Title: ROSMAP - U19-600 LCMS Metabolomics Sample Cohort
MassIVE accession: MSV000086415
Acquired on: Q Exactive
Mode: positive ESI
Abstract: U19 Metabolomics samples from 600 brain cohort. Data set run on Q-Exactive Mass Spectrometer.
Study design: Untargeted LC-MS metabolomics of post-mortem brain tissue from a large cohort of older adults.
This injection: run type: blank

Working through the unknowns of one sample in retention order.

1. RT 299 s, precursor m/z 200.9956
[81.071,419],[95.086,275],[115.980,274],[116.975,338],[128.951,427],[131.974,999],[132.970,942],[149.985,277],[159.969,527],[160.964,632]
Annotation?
Likely inorganic or metal-containing ion. Confidence 0.80.

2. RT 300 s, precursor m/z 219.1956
[55.055,249] = C4H7+,[57.071,583] = C4H9+,[79.022,131],[82.946,243],[83.086,180] = C6H11+,[89.060,999],[90.977,909],[95.086,87] = C7H11+,[101.097,230] = C6H13O+,[107.071,109] = C4H11O3+
Best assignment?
Ion C12H27O3+, likely [M+H]+ of C12H26O3; structure open. Confidence 0.87.
Possible structures for C12H26O3 [M+H]+ (probability): 1-[2-(2-butoxyethoxy)ethoxy]butane, CCCCOCCOCCOCCCC 0.52; something else 0.48

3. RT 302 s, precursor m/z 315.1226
[81.071,122] = C6H9+,[95.050,202] = C6H7O+,[95.086,135] = C7H11+,[105.034,125] = C7H5O+,[109.102,92] = C8H13+,[149.060,999] = C9H9O2+,[150.063,110],[275.159,169],[279.232,243],[280.235,92]
Best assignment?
Ion C18H19O5+, likely [M+H]+ of C18H18O5; structure open. Confidence 0.81.
Possible structures for C18H18O5 [M+H]+ (probability): Diethylene glycol dibenzoate, O=C(OCCOCCOC(=O)c1ccccc1)c1ccccc1 0.21; something else 0.79

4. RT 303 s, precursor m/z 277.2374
[57.071,328] = C4H9+,[71.086,443] = C5H11+,[81.071,268] = C6H9+,[85.102,245] = C6H13+,[89.060,999],[95.050,472] = C6H7O+,[95.086,242] = C7H11+,[151.097,301] = C6H15O4+,[219.057,187],[261.221,189]
What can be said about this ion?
Ion C15H33O4+, likely [M+H]+ of C15H32O4; structure open. A better scan would help confirm this. Confidence 0.80.

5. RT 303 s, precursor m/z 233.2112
[57.071,432] = C4H9+,[71.086,674] = C5H11+,[85.102,369] = C6H13+,[86.105,87],[89.060,999],[95.086,75] = C7H11+,[107.071,671] = C4H11O3+,[152.947,128],[194.115,227],[217.108,105]
Which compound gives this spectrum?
Tentatively 2-(2-nonoxyethoxy)ethanol, CCCCCCCCCOCCOCCO (C13H28O3, [M+H]+). Confidence 0.55.
Possible structures for C13H28O3 [M+H]+ (probability): 2-(2-nonoxyethoxy)ethanol, CCCCCCCCCOCCOCCO 0.55; 2-[2-(7-methyloctoxy)ethoxy]ethanol, CC(C)CCCCCCOCCOCCO 0.04; something else 0.41

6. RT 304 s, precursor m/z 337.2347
[69.045,328],[71.086,278] = C5H11+,[89.060,999],[125.021,615] = C4H6NaO3+,[133.086,388],[137.058,227] = C6H10NaO2+,[195.123,441],[249.183,268] = C14H26NaO2+ loss of C4H8O2,[321.264,501],[337.235,891] = C18H34NaO4+ (precursor)
Best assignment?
Ion formula probably C18H34NaO4+. Another ion of the same compound would help confirm this. Confidence 0.75.

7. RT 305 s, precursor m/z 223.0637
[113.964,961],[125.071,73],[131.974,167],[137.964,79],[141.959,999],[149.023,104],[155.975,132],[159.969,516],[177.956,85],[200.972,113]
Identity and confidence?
Likely inorganic or metal-containing ion. Confidence 0.80.

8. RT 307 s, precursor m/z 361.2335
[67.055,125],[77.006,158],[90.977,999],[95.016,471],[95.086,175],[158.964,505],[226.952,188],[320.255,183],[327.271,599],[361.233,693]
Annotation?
Small ions: 95.086 C7H11+. Formula: undetermined. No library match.
